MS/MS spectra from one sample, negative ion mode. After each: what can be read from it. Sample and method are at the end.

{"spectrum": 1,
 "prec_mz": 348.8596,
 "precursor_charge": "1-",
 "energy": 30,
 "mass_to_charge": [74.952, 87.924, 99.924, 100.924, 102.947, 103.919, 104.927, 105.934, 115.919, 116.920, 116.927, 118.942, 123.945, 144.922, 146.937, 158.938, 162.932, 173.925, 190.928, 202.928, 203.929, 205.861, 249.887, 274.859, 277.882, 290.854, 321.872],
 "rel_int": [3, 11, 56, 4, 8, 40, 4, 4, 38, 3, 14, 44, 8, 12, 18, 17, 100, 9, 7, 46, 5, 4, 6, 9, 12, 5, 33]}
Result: Likely inorganic or metal-containing ion. Estimated probability 0.80. It comes off at 159 s.

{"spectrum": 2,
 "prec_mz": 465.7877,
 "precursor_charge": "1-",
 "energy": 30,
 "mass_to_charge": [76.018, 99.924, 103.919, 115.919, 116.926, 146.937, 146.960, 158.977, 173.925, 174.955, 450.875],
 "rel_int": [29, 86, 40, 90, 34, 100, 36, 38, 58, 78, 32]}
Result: Likely inorganic or metal-containing ion. Estimated probability 0.80. It comes off at 160 s.

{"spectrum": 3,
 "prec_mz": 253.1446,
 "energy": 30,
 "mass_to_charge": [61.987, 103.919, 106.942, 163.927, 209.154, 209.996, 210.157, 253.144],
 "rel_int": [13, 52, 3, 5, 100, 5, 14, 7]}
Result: Ion formula probably C14H21O4-. It comes off at 161 s.

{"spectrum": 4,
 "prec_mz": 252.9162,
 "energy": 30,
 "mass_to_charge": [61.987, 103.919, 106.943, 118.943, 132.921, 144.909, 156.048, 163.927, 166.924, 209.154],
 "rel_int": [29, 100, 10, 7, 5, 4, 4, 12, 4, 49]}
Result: Likely inorganic or metal-containing ion. Estimated probability 0.80. It comes off at 165 s.

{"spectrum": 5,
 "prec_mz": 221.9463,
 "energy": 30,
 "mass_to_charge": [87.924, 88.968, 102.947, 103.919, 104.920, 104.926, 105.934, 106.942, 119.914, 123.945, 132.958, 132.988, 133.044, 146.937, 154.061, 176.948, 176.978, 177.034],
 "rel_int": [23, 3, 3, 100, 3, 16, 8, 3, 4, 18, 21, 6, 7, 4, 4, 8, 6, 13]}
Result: Likely inorganic or metal-containing ion. Estimated probability 0.80. It comes off at 165 s.

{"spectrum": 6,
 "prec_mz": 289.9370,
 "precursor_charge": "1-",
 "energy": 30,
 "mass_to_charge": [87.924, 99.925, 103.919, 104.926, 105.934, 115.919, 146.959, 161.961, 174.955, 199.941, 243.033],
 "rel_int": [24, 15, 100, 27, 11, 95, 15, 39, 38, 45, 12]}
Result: Likely inorganic or metal-containing ion. Estimated probability 0.80. It comes off at 171 s.

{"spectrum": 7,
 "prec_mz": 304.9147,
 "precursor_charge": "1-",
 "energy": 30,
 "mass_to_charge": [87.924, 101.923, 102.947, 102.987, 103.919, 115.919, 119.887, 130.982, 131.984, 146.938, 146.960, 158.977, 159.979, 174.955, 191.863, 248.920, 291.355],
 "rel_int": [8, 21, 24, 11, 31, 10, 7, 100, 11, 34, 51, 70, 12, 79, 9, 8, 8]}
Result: Likely inorganic or metal-containing ion. Estimated probability 0.80. It comes off at 192 s.

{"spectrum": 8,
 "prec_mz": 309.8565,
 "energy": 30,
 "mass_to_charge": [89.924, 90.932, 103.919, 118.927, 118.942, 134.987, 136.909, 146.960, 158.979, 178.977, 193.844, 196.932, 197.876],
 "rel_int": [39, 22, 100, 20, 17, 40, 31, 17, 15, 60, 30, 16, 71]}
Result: Likely inorganic or metal-containing ion. Estimated probability 0.80. It comes off at 194 s.

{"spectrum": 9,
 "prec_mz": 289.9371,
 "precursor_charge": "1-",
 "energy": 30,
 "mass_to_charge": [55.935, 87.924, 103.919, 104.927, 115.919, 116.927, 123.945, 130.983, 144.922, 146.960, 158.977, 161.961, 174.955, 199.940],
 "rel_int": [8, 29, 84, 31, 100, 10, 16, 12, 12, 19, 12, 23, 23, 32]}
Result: Likely inorganic or metal-containing ion. Estimated probability 0.80. It comes off at 204 s.

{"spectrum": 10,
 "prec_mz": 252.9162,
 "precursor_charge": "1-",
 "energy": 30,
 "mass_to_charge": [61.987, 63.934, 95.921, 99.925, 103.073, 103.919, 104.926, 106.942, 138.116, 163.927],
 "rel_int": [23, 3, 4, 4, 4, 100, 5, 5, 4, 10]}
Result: Likely inorganic or metal-containing ion. Estimated probability 0.80. It comes off at 204 s.

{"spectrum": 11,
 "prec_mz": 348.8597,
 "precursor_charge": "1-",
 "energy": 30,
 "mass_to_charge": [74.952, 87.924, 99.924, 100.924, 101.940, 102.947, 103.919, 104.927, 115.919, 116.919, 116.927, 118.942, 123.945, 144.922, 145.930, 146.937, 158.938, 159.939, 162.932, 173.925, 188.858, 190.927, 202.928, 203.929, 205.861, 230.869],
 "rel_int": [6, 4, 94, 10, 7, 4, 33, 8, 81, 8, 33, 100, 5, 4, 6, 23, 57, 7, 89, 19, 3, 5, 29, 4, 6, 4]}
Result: Likely inorganic or metal-containing ion. Estimated probability 0.80. It comes off at 218 s.

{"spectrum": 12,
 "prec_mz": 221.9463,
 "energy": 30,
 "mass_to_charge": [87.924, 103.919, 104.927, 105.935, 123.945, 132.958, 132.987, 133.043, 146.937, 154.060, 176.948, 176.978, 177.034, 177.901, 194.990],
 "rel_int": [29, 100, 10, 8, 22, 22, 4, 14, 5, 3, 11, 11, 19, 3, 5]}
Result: Likely inorganic or metal-containing ion. Estimated probability 0.80. It comes off at 225 s.

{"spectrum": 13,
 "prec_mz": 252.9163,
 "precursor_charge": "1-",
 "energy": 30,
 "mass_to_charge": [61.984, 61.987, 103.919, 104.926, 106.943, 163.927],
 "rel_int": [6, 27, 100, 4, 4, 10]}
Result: Likely inorganic or metal-containing ion. Estimated probability 0.80. It comes off at 231 s.

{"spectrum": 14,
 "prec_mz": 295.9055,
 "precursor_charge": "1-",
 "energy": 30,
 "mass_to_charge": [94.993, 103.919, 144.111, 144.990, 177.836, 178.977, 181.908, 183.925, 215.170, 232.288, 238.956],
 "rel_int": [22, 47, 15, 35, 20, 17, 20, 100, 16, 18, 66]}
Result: Likely inorganic or metal-containing ion. Estimated probability 0.80. It comes off at 235 s.

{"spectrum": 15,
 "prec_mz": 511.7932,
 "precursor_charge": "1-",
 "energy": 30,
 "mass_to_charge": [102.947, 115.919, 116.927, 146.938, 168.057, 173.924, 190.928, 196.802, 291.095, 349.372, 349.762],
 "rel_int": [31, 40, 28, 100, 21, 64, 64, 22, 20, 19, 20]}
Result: Likely inorganic or metal-containing ion. Estimated probability 0.80. It comes off at 241 s.

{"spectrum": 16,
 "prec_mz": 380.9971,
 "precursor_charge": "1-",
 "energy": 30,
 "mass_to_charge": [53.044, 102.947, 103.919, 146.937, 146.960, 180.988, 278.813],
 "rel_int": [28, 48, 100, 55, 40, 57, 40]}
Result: Likely inorganic or metal-containing ion. Estimated probability 0.80. It comes off at 245 s.

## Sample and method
Source given for the study: Reticulitermes speratus
Acquired on: Q Exactive
Sample metadata: tissue: Queen food; organism: Reticulitermes speratus; isolate: QF_MT552
Accession: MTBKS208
